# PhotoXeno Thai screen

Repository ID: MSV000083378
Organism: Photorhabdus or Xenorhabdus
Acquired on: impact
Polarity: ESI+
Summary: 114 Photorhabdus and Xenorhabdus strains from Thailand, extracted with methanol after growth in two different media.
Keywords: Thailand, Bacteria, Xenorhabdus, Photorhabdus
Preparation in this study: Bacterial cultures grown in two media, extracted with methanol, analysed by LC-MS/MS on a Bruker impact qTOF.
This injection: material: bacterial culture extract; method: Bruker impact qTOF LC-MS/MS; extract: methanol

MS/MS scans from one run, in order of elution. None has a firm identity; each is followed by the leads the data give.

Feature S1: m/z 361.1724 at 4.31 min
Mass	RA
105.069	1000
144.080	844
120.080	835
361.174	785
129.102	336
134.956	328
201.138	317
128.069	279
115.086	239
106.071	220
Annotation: Fragments with one fitting formula: 115.086 C5H11N2O+. Tentative formulas, best first: C19H25N2O5+ 0.27.

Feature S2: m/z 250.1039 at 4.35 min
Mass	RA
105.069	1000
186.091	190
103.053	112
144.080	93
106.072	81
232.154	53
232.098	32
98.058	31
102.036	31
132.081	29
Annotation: Tentative formulas, best first: C13H16NO4+ 0.27.

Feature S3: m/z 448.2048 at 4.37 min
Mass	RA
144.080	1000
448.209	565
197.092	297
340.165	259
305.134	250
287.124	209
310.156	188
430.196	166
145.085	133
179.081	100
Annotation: Losses from the precursor: H2O to 430.196. Tentative formulas, best first: C22H30N3O7+ 0.53. The first would be C22H29N3O7 as [M+H]+. Under C22H30N3O7+: assigned ions: 430.196 C22H28N3O6+, 340.165 C19H22N3O3+, 197.092 C9H13N2O3+, 179.081 C9H11N2O2+.

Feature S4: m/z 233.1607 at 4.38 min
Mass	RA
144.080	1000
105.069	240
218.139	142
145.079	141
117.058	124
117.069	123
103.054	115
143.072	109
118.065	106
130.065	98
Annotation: Tentative formulas, best first: C14H21N2O+ 0.17.

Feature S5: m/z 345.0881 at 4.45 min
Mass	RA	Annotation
144.080	1000
214.052	261
105.067	174
230.138	164	C11H20NO4+ (CH2NNaS2 lost)
300.182	144
345.093	125	C12H22N2NaO4S2+ (precursor)
199.107	117	C9H15N2O3+ (C3H7NaOS2 lost)
128.069	98
143.080	92	C6H11N2O2+
185.103	86
Annotation: [M+Na]+ of C12H22N2O4S2; probably CSCCC(NC(=O)C(CCSC)NC(C)=O)C(=O)O or a near isomer. Likely class: Carboxylic acids and derivatives. Another ion of the same compound would help confirm this.

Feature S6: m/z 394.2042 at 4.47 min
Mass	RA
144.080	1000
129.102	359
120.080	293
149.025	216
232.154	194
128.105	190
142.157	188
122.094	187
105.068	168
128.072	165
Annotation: Losses from the precursor: C6H10O5 to 232.154. Fragments with one fitting formula: 142.157 C9H20N+.

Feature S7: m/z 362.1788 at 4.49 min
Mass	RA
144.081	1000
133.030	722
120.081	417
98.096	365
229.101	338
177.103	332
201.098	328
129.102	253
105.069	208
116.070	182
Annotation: Fragments with one fitting formula: 116.070 C5H10NO2+, 98.096 C6H12N+.

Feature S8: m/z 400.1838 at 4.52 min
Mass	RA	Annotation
144.080	1000
257.113	941
400.187	411	C21H26N3O5+ (precursor)
239.103	267
197.092	167	C9H13N2O3+
129.101	107
258.116	103
145.084	99
120.080	61	C8H10N+
117.069	31
Annotation: Ion formula probably C21H26N3O5+. Another ion of the same compound would help confirm this.

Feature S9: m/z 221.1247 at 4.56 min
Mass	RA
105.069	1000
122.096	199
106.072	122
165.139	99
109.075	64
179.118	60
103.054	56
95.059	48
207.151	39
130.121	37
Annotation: Fragments with one fitting formula: 165.139 C10H17N2+. Tentative formulas, best first: C12H17N2O2+ 0.15.

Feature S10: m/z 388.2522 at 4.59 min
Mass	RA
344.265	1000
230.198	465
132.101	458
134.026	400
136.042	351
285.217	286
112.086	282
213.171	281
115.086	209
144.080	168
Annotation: Losses from the precursor: CO2 to 344.265. Fragments with one fitting formula: 115.086 C5H11N2O+.

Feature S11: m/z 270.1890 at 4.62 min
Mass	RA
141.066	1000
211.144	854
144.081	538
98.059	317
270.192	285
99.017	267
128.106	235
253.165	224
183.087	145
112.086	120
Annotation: Not annotated.

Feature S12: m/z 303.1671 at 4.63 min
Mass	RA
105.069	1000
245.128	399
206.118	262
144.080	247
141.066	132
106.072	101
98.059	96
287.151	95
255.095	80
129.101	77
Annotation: Tentative formulas, best first: C17H23N2O3+ 0.50.

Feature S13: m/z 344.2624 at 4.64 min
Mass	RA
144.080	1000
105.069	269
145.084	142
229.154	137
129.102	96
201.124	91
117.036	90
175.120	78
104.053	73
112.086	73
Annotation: Unknown.

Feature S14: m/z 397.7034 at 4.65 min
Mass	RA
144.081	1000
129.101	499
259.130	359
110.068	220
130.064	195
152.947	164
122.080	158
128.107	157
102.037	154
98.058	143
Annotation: Fragments with one fitting formula: 122.080 C4H12NO3+.

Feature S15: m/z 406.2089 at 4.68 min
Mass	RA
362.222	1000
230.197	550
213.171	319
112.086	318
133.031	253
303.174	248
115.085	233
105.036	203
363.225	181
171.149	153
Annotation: Losses from the precursor: CO2 to 362.222. Fragments with one fitting formula: 115.085 C5H11N2O+.

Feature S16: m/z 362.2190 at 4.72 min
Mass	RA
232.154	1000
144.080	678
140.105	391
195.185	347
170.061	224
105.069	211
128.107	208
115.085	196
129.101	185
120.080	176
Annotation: Fragments with one fitting formula: 115.085 C5H11N2O+.

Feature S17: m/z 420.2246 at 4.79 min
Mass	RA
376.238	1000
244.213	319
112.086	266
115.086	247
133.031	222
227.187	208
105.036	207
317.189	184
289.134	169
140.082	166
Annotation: Losses from the precursor: CO2 to 376.238. Fragments with one fitting formula: 115.086 C5H11N2O+.

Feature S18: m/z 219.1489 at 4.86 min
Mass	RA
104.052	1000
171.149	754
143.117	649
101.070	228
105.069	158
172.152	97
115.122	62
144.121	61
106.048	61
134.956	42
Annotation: Fragments with one fitting formula: 101.070 C4H9N2O+.

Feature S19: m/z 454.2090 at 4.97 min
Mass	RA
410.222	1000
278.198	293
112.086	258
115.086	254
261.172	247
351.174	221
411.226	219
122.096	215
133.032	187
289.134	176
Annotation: Losses from the precursor: CO2 to 410.222. Fragments with one fitting formula: 115.086 C5H11N2O+.

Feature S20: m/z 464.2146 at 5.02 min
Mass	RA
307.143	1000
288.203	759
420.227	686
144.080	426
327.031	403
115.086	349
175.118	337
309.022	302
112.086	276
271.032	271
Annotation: Losses from the precursor: CO2 to 420.227. Fragments with one fitting formula: 115.086 C5H11N2O+.

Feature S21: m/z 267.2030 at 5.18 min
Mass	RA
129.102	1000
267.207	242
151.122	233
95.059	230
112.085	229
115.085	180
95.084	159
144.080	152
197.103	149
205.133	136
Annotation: Fragments with one fitting formula: 115.085 C5H11N2O+. Tentative formulas, best first: C15H27N2O2+ 0.15.

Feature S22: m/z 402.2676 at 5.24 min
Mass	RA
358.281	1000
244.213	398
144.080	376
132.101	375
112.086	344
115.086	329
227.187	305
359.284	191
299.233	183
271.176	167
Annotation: Losses from the precursor: CO2 to 358.281. Fragments with one fitting formula: 115.086 C5H11N2O+.

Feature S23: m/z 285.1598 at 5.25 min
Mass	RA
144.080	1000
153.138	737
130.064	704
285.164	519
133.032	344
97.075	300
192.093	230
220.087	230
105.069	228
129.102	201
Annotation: Fragments with one fitting formula: 153.138 C9H17N2+. Tentative formulas, best first: C17H21N2O2+ 0.14.

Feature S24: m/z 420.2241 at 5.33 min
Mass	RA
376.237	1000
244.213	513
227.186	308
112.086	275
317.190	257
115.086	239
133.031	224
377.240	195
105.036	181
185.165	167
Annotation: Losses from the precursor: CO2 to 376.237. Fragments with one fitting formula: 115.086 C5H11N2O+.

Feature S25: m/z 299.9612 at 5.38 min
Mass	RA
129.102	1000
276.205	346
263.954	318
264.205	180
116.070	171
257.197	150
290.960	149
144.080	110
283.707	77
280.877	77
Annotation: No confident match or formula.

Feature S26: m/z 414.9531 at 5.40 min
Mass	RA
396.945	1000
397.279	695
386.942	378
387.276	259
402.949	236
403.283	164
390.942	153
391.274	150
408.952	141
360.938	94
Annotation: Ion formula probably C17H11Cl4N2O2+. Some main peaks are unassigned, so the spectrum may be mixed.

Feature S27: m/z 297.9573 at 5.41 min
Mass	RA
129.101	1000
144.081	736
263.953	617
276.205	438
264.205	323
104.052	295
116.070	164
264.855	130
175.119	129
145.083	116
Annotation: Unknown.

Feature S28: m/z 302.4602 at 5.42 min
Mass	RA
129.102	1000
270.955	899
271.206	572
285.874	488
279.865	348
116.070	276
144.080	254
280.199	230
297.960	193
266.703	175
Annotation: No annotation.

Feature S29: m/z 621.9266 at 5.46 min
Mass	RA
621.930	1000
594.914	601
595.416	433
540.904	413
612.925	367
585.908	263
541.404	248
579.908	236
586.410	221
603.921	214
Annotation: Losses from the precursor: H2O to 603.921, HCN to 594.914, 2 H2O to 585.908.

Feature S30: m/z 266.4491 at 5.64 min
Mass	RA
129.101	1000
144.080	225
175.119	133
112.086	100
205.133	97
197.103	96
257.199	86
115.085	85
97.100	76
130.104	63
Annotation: No confident match or formula.

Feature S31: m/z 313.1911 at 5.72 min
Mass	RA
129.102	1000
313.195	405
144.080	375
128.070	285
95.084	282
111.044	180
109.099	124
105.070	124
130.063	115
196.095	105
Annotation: Tentative formulas, best first: C19H25N2O2+ 0.21; C16H29N2O2S+ 0.10.

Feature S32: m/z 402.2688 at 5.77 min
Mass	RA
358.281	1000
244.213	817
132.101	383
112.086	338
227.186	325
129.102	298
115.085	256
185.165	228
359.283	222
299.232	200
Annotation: Losses from the precursor: CO2 to 358.281. Fragments with one fitting formula: 115.085 C5H11N2O+.

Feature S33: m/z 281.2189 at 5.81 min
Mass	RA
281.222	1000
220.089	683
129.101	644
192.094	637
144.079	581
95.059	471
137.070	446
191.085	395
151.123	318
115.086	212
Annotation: Fragments with one fitting formula: 151.123 C9H15N2+, 115.086 C5H11N2O+.

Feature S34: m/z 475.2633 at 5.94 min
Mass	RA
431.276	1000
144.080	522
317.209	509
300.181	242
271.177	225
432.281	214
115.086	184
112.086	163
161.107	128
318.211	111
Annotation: Losses from the precursor: CO2 to 431.276. Fragments with one fitting formula: 115.086 C5H11N2O+.
